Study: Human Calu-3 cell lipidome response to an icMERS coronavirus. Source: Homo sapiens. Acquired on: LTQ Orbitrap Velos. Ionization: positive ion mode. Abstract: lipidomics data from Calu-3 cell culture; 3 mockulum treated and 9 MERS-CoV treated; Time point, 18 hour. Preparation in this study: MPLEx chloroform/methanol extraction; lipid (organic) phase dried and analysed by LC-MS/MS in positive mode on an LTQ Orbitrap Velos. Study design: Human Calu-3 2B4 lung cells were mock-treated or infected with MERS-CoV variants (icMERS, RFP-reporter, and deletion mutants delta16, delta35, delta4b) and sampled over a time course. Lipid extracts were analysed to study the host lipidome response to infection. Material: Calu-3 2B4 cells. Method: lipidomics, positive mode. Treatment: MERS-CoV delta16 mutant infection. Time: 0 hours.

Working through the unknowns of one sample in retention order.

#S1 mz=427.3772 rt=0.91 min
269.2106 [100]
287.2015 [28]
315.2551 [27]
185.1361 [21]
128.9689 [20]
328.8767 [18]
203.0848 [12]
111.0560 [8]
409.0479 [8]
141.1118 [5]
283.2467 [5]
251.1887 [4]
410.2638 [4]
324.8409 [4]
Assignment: Ion formula probably C26H51O4+. This scan alone may not settle the call.

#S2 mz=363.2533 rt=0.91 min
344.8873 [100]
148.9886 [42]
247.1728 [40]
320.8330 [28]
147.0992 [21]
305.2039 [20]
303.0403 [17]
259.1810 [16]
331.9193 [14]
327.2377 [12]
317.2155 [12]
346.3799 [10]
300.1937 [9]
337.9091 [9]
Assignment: Ion formula probably C22H35O4+. This scan alone may not settle the call. Much of the strong signal is not assigned to this ion.

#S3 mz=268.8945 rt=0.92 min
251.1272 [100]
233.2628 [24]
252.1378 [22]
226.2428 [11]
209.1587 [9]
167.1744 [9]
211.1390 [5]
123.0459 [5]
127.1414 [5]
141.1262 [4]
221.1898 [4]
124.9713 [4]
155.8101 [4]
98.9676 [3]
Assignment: Reads as inorganic or metal-containing ion. This scan alone may not settle the call.

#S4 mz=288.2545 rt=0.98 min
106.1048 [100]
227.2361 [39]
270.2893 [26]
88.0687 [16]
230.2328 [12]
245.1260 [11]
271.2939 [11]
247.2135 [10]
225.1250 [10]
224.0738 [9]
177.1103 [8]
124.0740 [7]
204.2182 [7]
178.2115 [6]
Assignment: Ion formula probably C16H34NO3+. This scan alone may not settle the call. Much of the strong signal is not assigned to this ion.

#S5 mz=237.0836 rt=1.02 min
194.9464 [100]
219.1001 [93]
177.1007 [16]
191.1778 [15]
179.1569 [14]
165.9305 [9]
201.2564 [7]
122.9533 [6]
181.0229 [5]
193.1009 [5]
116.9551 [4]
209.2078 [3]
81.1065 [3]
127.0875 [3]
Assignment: Probably not a sample metabolite as such: calcium adduct ion, CaC8H21O3S+. This scan alone may not settle the call.

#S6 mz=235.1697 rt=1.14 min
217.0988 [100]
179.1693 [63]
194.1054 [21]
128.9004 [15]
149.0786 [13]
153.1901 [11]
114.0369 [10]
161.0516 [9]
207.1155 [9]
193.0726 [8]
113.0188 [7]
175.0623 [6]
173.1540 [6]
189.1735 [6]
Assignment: Ion formula probably C15H23O2+. This scan alone may not settle the call. Much of the strong signal is not assigned to this ion.

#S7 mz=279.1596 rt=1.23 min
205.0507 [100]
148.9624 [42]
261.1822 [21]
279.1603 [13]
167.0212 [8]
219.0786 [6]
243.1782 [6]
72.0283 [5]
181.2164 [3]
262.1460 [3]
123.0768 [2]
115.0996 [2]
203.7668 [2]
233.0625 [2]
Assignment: Ion formula probably C16H23O4+. This scan alone may not settle the call. Much of the strong signal is not assigned to this ion.

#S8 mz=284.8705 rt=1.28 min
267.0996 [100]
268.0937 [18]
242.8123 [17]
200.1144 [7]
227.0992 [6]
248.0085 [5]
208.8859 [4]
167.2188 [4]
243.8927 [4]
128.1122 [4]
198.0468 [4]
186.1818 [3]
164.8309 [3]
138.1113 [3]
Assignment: Reads as inorganic or metal-containing ion. This scan alone may not settle the call.
